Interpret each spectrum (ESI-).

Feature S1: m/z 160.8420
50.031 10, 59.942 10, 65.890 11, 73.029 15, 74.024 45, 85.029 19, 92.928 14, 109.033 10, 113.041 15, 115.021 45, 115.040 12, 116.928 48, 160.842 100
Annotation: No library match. No confident formula. Eluted at 1.8 min. Collision energy 35.

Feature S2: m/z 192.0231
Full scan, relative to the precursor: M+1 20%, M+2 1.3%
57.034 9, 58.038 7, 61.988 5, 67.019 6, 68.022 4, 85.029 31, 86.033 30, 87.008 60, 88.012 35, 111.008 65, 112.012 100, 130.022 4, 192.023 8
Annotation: Composition C6H7O7-; not identified further. What was isolated is the M+1 isotope of that ion. Eluted at 1.9 min. Collision energy 35.

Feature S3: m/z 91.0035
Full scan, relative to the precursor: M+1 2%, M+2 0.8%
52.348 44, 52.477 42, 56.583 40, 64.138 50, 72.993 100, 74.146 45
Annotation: Tentative composition C2H3O4-. A better scan would help confirm this. Much of the strong signal is not assigned to this ion. Eluted at 1.9 min. Collision energy 35.

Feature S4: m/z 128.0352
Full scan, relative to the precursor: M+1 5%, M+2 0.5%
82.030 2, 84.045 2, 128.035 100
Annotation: Composition C5H6NO3-; not identified further. Class: Carboxylic acids and derivatives. Eluted at 2.0 min. Collision energy 35.
Peaks: 128.035 = C5H6NO3- (precursor); 84.045 = C4H6NO- loss of CO2; 82.030 = C4H4NO- loss of CH2O2

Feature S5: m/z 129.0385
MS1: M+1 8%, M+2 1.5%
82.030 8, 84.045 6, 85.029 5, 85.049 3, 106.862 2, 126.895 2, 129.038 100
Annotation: Likely formula C5H7NO3 ([M-H]-, ion C5H6NO3-). What was isolated is the M+1 isotope of that ion. Eluted at 1.9 min. Collision energy 35.

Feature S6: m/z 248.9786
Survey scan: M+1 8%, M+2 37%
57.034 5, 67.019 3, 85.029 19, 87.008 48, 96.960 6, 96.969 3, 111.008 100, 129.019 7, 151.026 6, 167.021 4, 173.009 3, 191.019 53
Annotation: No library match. No confident formula. Eluted at 1.8 min. Collision energy 35.

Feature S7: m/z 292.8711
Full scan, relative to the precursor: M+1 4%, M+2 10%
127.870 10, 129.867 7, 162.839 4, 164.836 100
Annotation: Likely inorganic or metal-containing ion. Eluted at 1.9 min. Collision energy 35.

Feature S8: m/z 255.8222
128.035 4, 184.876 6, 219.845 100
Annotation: Likely inorganic or metal-containing ion. Eluted at 1.9 min. Collision energy 35.

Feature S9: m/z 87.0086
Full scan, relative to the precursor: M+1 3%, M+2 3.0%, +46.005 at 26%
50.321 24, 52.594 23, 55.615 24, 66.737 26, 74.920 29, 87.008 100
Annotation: Tentative composition C3H3O3-. A better scan would help confirm this. Much of the strong signal is not assigned to this ion. Eluted at 2.0 min. Collision energy 35.

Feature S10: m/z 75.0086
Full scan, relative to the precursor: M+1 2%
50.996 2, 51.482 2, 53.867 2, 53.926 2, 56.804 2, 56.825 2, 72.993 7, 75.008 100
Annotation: Tentative composition C2H3O3-. Eluted at 1.9 min. Collision energy 35.

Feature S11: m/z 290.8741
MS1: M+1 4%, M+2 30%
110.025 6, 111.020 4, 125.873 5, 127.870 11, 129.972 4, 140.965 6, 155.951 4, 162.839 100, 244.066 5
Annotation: Likely inorganic or metal-containing ion. Eluted at 1.9 min. Collision energy 35.

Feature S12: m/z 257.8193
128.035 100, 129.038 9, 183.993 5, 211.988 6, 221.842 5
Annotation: Likely inorganic or metal-containing ion. A better scan would help confirm this. The spectrum may be mixed. Eluted at 2.0 min. Collision energy 35.

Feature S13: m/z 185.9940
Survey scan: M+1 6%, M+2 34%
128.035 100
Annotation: Likely formula C5H8ClNO3 ([M+Na-2H]-, ion C5H6ClNNaO3-). Another ion of the same compound would help confirm this. Eluted at 1.9 min. Collision energy 35.
Peaks: 128.035 = C5H6NO3- loss of ClNa

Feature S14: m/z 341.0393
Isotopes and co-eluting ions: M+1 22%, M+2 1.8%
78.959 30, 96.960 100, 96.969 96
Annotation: Likely inorganic or metal-containing ion. Eluted at 1.8 min. Collision energy 35.

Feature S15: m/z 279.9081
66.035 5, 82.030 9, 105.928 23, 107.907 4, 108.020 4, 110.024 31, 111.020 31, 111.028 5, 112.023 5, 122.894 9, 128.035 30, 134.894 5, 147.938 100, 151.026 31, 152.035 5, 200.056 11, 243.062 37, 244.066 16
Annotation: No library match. No confident formula. The spectrum may be mixed. Eluted at 1.9 min. Collision energy 35.

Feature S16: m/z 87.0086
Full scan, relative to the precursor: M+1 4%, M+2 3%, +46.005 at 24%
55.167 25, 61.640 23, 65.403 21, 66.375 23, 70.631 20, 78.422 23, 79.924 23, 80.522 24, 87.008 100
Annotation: Tentative composition C3H3O3-. Another ion of the same compound would help confirm this. Much of the strong signal is not assigned to this ion. Eluted at 1.8 min. Collision energy 35.

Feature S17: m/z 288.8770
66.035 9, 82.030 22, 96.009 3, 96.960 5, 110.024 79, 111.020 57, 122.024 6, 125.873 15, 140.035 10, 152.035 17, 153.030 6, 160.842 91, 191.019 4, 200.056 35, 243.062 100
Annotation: Likely inorganic or metal-containing ion. A better scan would help confirm this. The spectrum may be mixed. Eluted at 1.9 min. Collision energy 35.

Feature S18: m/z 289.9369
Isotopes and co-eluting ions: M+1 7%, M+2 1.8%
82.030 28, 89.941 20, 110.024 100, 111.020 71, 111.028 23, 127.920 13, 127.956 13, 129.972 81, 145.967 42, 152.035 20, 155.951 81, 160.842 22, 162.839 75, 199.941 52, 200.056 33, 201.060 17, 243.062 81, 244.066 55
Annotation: Likely inorganic or metal-containing ion. A better scan would help confirm this. Eluted at 1.9 min. Collision energy 35.

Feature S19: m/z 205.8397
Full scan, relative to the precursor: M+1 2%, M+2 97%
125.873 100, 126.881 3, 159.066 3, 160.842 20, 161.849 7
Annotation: Likely inorganic or metal-containing ion. Eluted at 1.8 min. Collision energy 35.

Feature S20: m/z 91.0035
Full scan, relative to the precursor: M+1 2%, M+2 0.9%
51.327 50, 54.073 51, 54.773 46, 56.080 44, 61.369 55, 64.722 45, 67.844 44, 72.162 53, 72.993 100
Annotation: Tentative composition C2H3O4-. A better scan would help confirm this. Much of the strong signal is not assigned to this ion. Eluted at 2.0 min. Collision energy 35.

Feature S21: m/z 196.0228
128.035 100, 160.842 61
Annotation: [M-H+HCOONa]- of C5H7NO3, probably Pyroglutamic acid, O=C1CCC(C(=O)O)N1. Class: Carboxylic acids and derivatives. Another ion of the same compound would help confirm this. The spectrum may be mixed. Eluted at 2.0 min. Collision energy 35.
Peaks: 128.035 = C5H6NO3- loss of CHNaO2

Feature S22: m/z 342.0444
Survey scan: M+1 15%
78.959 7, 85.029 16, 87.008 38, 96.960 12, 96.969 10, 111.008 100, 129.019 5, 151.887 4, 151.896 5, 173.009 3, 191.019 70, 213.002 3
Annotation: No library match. No confident formula. Eluted at 2.0 min. Collision energy 35.

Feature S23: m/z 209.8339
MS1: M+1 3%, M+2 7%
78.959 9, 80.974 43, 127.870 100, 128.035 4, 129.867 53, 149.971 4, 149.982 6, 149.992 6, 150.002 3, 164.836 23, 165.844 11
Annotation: Likely inorganic or metal-containing ion. Eluted at 1.8 min. Collision energy 35.

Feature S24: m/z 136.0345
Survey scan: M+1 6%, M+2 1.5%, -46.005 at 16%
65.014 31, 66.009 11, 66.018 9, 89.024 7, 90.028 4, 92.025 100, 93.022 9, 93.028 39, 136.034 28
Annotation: Composition C5H3N4O-; not identified further. Class: Imidazopyrimidines. What was isolated is the M+1 isotope of that ion. Eluted at 1.8 min. Collision energy 35.

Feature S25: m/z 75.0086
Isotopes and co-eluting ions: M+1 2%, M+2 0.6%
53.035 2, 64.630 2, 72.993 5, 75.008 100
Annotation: Composition C2H3O3-; not identified further. A better scan would help confirm this. Eluted at 1.9 min. Collision energy 35.

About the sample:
Organism or sample type: Homo sapiens
MS platform: Thermo Fusion Tribrid Orbitrap
Material: colon biopsy
Clinical group: ulcerative colitis
Treatment: before FMT-AID
Sample metadata: factor: Pre-FMT; sample source: Biopsy
Study: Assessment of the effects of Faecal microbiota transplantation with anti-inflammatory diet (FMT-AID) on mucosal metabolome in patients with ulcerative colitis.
